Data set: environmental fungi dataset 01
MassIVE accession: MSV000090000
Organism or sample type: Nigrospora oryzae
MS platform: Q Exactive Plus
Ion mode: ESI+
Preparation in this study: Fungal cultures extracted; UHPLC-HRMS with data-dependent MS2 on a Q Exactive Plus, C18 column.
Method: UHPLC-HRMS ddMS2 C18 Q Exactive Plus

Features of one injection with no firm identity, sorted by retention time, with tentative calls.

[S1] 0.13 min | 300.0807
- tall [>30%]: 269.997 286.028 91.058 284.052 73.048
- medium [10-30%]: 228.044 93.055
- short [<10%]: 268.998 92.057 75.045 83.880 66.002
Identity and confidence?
Fragments with one fitting formula: 93.055 C3H9O3+, 75.045 C3H7O2+.

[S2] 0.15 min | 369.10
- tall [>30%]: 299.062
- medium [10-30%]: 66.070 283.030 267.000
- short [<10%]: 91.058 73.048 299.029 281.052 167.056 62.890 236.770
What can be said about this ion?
Likely siloxane background ion. Estimated probability 0.95.

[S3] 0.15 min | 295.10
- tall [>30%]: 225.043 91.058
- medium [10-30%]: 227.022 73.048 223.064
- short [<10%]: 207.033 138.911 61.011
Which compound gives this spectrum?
Likely siloxane background ion. Estimated probability 0.95.

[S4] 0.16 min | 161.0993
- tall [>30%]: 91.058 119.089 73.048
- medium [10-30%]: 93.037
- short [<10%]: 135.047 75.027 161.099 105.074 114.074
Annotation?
Not annotated.

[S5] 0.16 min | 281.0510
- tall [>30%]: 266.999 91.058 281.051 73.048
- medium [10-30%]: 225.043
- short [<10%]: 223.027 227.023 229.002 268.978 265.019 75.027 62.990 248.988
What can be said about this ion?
Likely siloxane background ion. Estimated probability 0.95.

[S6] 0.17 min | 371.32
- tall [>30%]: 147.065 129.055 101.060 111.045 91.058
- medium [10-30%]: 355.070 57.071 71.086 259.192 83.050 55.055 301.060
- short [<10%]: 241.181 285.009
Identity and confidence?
Fragments with one fitting formula: 147.065 C6H11O4+, 129.055 C6H9O3+, 111.045 C6H7O2+, 101.060 C5H9O2+, 83.050 C5H7O+.

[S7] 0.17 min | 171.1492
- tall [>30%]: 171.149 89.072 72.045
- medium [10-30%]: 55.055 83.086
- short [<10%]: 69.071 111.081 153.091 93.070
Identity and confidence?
Fragments with one fitting formula: 89.072 C3H9N2O+, 83.086 C6H11+.

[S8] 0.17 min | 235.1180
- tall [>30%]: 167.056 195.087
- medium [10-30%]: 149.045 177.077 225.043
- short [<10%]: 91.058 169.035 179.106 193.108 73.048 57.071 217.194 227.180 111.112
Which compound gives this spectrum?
Likely siloxane background ion. Estimated probability 0.95.

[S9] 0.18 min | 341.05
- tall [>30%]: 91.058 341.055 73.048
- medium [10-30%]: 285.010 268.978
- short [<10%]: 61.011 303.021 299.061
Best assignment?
Likely metal adduct ion. Estimated probability 0.96.

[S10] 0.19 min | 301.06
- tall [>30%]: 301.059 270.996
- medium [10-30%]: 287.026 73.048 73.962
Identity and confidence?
Likely inorganic or metal-containing ion. A better scan would help confirm this. Estimated probability 0.78.

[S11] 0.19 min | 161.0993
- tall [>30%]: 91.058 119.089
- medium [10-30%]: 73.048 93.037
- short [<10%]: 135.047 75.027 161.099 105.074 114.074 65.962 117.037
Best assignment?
Not annotated.

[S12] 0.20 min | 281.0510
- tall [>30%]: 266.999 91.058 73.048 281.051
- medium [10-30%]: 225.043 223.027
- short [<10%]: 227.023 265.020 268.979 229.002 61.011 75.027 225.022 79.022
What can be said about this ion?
Likely siloxane background ion. Estimated probability 0.95.

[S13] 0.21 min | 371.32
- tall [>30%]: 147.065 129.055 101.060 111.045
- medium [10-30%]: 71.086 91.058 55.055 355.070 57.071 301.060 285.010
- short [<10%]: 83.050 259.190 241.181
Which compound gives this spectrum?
Fragments with one fitting formula: 147.065 C6H11O4+, 129.055 C6H9O3+, 111.045 C6H7O2+, 101.060 C5H9O2+, 83.050 C5H7O+.

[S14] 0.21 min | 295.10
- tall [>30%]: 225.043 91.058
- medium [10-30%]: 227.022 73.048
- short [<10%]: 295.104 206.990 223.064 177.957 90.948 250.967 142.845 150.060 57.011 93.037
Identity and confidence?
Likely siloxane background ion. Estimated probability 0.95.

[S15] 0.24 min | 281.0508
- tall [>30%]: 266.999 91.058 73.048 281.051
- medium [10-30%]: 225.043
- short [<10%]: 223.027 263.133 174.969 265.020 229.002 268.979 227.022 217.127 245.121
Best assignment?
Likely siloxane background ion. Estimated probability 0.95.

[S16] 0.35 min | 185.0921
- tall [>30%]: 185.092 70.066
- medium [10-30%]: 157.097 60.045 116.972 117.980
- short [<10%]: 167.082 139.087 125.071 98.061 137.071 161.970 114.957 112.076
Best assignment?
Fragments with one fitting formula: 167.082 C8H11N2O2+, 157.097 C7H13N2O2+, 139.087 C7H11N2O+, 137.071 C7H9N2O+, 125.071 C6H9N2O+, 98.061 C5H8NO+.

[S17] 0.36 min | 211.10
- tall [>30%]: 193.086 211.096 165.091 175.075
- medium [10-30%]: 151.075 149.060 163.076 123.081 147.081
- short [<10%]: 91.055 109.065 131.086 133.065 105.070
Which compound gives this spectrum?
Fragments with one fitting formula: 131.086 C10H11+, 105.070 C8H9+, 91.055 C7H7+.

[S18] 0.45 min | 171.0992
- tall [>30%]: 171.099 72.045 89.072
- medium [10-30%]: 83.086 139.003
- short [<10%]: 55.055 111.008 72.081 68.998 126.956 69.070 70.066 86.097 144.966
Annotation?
No confident match or formula.

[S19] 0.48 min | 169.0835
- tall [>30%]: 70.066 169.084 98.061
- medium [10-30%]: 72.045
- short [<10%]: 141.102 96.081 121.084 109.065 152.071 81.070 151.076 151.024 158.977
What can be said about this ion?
Fragments with one fitting formula: 98.061 C5H8NO+, 96.081 C6H10N+.

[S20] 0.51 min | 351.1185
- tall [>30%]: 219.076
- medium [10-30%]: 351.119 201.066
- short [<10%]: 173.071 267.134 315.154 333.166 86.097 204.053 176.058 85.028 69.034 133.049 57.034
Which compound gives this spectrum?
Fragments with one fitting formula: 173.071 C10H9N2O+.

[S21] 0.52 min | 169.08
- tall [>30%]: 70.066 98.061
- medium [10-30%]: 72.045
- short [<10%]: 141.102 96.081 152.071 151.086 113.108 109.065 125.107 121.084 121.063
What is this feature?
Unknown.

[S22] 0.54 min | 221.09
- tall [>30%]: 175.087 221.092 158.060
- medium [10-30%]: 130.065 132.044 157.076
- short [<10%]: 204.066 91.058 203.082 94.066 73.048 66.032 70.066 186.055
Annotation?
No annotation.

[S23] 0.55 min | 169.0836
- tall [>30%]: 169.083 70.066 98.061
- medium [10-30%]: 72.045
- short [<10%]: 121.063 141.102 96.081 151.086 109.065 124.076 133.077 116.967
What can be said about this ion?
Fragments with one fitting formula: 98.061 C5H8NO+, 96.081 C6H10N+.

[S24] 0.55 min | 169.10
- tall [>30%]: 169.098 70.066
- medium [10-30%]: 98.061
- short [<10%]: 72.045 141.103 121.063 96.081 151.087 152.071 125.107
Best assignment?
Unassigned.

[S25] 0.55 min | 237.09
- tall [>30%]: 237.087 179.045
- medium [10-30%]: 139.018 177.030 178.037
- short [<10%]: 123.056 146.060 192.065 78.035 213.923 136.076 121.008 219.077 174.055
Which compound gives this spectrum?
Not annotated.

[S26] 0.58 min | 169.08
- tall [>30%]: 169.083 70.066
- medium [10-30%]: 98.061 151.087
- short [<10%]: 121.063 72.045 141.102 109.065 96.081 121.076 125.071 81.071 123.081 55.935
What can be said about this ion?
Fragments with one fitting formula: 96.081 C6H10N+.

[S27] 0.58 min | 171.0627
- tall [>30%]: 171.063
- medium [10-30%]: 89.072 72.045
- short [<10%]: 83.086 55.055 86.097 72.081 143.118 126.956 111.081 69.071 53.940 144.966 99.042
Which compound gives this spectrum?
Fragments with one fitting formula: 69.071 C5H9+.

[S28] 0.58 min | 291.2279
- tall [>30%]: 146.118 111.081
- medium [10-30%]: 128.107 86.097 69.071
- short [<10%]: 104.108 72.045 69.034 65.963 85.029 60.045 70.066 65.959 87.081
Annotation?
The ion at 146.118 would be the monomer if this is a proton-bound dimer. Fragments with one fitting formula: 146.118 C7H16NO2+, 128.107 C7H14NO+, 111.081 C7H11O+, 104.108 C5H14NO+, 86.097 C5H12N+. Commonly read as 86.097 (leucine or isoleucine immonium), though other structures fit.

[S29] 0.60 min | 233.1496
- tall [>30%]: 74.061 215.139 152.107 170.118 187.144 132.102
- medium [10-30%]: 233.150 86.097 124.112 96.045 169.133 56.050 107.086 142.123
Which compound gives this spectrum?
Fragments with one fitting formula: 170.118 C9H16NO2+, 142.123 C8H16NO+, 132.102 C6H14NO2+, 124.112 C8H14N+, 86.097 C5H12N+. Commonly read as 86.097 (leucine or isoleucine immonium), though other structures fit.
